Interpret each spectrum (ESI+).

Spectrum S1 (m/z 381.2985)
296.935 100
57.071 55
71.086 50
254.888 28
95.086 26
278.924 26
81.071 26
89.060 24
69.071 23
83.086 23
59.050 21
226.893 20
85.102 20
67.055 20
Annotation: Small ions: 95.086 C7H11+, 89.060 C4H9O2+, 85.102 C6H13+, 83.086 C6H11+, 81.071 C6H9+, 71.086 C5H11+, 69.071 C5H9+, 67.055 C5H7+. Commonly read as 89.060 (polyethylene glycol unit), though other structures fit. Eluted at 44.2 min.

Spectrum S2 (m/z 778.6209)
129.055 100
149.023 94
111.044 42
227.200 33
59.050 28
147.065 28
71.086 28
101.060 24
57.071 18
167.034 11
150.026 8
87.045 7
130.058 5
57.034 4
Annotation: Small ions: 129.055 C6H9O3+, 111.044 C6H7O2+, 101.060 C5H9O2+, 87.045 C4H7O2+, 71.086 C5H11+, 59.050 C3H7O+, 57.071 C4H9+. Eluted at 44.2 min.

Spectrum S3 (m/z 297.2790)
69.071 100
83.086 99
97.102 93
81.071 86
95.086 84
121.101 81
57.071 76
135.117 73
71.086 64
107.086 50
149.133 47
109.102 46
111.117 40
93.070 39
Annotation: Small ions: 111.117 C8H15+, 109.102 C8H13+, 97.102 C7H13+, 95.086 C7H11+, 93.070 C7H9+, 83.086 C6H11+, 81.071 C6H9+, 71.086 C5H11+, 69.071 C5H9+. Eluted at 44.2 min.

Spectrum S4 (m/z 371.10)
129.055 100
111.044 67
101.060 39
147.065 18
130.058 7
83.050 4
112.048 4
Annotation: Small ions: 129.055 C6H9O3+, 111.044 C6H7O2+, 101.060 C5H9O2+. Eluted at 44.2 min.

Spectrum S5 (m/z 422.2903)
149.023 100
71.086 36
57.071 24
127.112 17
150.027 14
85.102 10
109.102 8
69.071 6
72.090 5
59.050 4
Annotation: Small ions: 127.112 C8H15O+, 109.102 C8H13+, 85.102 C6H13+, 71.086 C5H11+, 69.071 C5H9+. Eluted at 44.2 min.

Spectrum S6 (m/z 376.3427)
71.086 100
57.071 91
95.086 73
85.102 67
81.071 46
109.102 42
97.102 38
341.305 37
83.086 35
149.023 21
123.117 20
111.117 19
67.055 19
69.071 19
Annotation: Small ions: 123.117 C9H15+, 111.117 C8H15+, 109.102 C8H13+, 97.102 C7H13+, 95.086 C7H11+, 85.102 C6H13+, 83.086 C6H11+, 81.071 C6H9+, 71.086 C5H11+, 69.071 C5H9+, 67.055 C5H7+. Eluted at 44.2 min.

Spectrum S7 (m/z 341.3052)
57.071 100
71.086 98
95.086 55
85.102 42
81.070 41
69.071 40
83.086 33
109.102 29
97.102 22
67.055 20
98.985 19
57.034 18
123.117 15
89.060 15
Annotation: Small ions: 123.117 C9H15+, 109.102 C8H13+, 97.102 C7H13+, 95.086 C7H11+, 89.060 C4H9O2+, 85.102 C6H13+, 83.086 C6H11+, 81.070 C6H9+, 71.086 C5H11+, 69.071 C5H9+, 67.055 C5H7+, 57.034 C3H5O+. Eluted at 44.3 min.

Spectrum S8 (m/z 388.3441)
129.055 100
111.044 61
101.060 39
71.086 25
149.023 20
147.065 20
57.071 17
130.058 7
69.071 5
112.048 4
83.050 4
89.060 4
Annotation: Small ions: 129.055 C6H9O3+, 111.044 C6H7O2+, 101.060 C5H9O2+, 71.086 C5H11+, 69.071 C5H9+. Eluted at 44.3 min.

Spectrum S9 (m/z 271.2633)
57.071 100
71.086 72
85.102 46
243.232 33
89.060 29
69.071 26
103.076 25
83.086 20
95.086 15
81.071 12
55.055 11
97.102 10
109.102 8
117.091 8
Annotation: Small ions: 117.091 C6H13O2+, 103.076 C5H11O2+, 97.102 C7H13+, 89.060 C4H9O2+, 85.102 C6H13+, 83.086 C6H11+, 71.086 C5H11+, 69.071 C5H9+. Commonly read as 89.060 (polyethylene glycol unit), though other structures fit. Eluted at 44.3 min.

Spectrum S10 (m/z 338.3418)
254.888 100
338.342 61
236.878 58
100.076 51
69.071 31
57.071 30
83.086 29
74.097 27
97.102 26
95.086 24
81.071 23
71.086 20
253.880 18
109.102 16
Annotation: Small ions: 109.102 C8H13+, 100.076 C5H10NO+, 97.102 C7H13+, 95.086 C7H11+, 83.086 C6H11+, 81.071 C6H9+, 74.097 C4H12N+, 71.086 C5H11+, 69.071 C5H9+. Eluted at 44.3 min.

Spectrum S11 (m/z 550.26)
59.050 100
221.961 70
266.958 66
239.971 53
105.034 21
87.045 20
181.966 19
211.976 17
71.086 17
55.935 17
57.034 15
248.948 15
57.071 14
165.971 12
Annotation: Small ions: 87.045 C4H7O2+, 71.086 C5H11+, 59.050 C3H7O+. Eluted at 44.3 min.

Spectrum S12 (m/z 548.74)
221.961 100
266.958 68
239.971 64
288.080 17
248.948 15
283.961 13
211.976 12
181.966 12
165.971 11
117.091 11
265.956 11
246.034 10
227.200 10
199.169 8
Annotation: Small ions: 117.091 C6H13O2+. Eluted at 44.3 min.

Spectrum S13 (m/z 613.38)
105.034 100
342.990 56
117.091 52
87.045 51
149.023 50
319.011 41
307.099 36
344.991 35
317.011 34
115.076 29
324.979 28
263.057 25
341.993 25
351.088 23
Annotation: Small ions: 117.091 C6H13O2+, 115.076 C6H11O2+, 87.045 C4H7O2+. Eluted at 44.4 min.

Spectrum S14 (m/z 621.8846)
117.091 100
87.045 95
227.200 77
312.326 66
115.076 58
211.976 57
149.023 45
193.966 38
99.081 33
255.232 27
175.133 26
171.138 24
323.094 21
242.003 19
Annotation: Small ions: 117.091 C6H13O2+, 115.076 C6H11O2+, 99.081 C6H11O+, 87.045 C4H7O2+. Eluted at 44.4 min.

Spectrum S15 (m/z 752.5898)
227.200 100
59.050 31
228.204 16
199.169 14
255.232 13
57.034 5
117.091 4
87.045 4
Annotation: Small ions: 59.050 C3H7O+, 57.034 C3H5O+. Eluted at 44.4 min.

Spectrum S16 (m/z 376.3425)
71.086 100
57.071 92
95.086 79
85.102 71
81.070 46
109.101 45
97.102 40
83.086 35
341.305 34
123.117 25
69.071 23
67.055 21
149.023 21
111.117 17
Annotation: Small ions: 123.117 C9H15+, 111.117 C8H15+, 109.101 C8H13+, 97.102 C7H13+, 95.086 C7H11+, 85.102 C6H13+, 83.086 C6H11+, 81.070 C6H9+, 71.086 C5H11+, 69.071 C5H9+, 67.055 C5H7+. Eluted at 44.4 min.

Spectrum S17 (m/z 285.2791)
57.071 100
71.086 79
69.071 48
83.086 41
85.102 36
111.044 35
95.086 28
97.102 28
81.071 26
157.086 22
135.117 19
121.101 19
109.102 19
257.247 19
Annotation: Small ions: 97.102 C7H13+, 85.102 C6H13+, 83.086 C6H11+, 81.071 C6H9+, 71.086 C5H11+, 69.071 C5H9+. Eluted at 44.4 min.

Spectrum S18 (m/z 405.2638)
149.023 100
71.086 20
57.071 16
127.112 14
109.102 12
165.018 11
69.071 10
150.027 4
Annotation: Small ions: 127.112 C8H15O+, 109.102 C8H13+, 71.086 C5H11+, 69.071 C5H9+, 57.071 C4H9+. Eluted at 44.5 min.

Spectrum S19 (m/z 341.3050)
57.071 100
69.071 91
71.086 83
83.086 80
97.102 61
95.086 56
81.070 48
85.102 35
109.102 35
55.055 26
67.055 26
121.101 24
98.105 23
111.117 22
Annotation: Small ions: 121.101 C9H13+, 111.117 C8H15+, 109.102 C8H13+, 97.102 C7H13+, 95.086 C7H11+, 85.102 C6H13+, 83.086 C6H11+, 81.070 C6H9+, 71.086 C5H11+, 69.071 C5H9+, 67.055 C5H7+, 57.071 C4H9+, 55.055 C4H7+. Eluted at 44.5 min.

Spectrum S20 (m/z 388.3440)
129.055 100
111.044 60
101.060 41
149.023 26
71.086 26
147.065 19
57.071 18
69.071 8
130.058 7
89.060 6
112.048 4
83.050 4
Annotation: Small ions: 129.055 C6H9O3+, 111.044 C6H7O2+, 101.060 C5H9O2+, 89.060 C4H9O2+, 71.086 C5H11+, 69.071 C5H9+. Eluted at 44.5 min.

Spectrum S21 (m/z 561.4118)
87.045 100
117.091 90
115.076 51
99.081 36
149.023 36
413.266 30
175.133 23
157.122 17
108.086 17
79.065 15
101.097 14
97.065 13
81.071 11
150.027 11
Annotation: Small ions: 117.091 C6H13O2+, 115.076 C6H11O2+, 101.097 C6H13O+, 99.081 C6H11O+, 97.065 C6H9O+, 87.045 C4H7O2+, 81.071 C6H9+. Eluted at 44.5 min.

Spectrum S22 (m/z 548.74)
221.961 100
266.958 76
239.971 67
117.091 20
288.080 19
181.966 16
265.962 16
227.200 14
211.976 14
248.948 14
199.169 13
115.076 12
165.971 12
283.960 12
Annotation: Small ions: 117.091 C6H13O2+, 115.076 C6H11O2+. Eluted at 44.5 min.

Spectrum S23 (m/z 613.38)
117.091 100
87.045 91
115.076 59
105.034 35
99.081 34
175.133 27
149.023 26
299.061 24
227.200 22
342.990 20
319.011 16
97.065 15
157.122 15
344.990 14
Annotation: Small ions: 117.091 C6H13O2+, 115.076 C6H11O2+, 99.081 C6H11O+, 97.065 C6H9O+, 87.045 C4H7O2+. Eluted at 44.5 min.

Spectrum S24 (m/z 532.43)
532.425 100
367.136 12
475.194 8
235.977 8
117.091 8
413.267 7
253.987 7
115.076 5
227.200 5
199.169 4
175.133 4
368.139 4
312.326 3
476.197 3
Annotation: Small ions: 117.091 C6H13O2+, 115.076 C6H11O2+. Eluted at 44.6 min.

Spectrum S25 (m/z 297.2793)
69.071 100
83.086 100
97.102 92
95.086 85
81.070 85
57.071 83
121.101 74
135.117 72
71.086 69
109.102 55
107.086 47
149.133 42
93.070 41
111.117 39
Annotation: Small ions: 111.117 C8H15+, 109.102 C8H13+, 97.102 C7H13+, 95.086 C7H11+, 93.070 C7H9+, 83.086 C6H11+, 81.070 C6H9+, 71.086 C5H11+, 69.071 C5H9+. Eluted at 44.6 min.

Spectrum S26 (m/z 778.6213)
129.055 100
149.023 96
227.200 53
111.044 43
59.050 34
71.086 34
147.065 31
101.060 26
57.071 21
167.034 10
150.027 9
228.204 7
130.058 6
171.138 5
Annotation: Small ions: 129.055 C6H9O3+, 111.044 C6H7O2+, 101.060 C5H9O2+, 71.086 C5H11+, 59.050 C3H7O+. Eluted at 44.6 min.

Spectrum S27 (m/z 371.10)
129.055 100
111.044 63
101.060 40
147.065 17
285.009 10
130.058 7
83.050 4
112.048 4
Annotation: Small ions: 111.044 C6H7O2+, 101.060 C5H9O2+. Eluted at 44.6 min.

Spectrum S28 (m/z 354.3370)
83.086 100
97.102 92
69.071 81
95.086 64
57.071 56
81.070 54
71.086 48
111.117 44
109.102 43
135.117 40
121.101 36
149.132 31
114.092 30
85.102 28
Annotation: Small ions: 121.101 C9H13+, 114.092 C6H12NO+, 111.117 C8H15+, 109.102 C8H13+, 97.102 C7H13+, 95.086 C7H11+, 85.102 C6H13+, 83.086 C6H11+, 81.070 C6H9+, 71.086 C5H11+, 69.071 C5H9+, 57.071 C4H9+. Eluted at 44.6 min.

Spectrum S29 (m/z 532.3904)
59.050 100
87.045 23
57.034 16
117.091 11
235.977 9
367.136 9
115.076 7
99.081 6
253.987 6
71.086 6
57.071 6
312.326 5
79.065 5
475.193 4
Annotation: Small ions: 117.091 C6H13O2+, 115.076 C6H11O2+, 99.081 C6H11O+, 87.045 C4H7O2+, 71.086 C5H11+, 59.050 C3H7O+, 57.071 C4H9+, 57.034 C3H5O+. Eluted at 44.6 min.

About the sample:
Organism: Theonella swinhoei
MS platform: Q Exactive
Strain: yellow chemotype
Material: whole sponge
Dataset: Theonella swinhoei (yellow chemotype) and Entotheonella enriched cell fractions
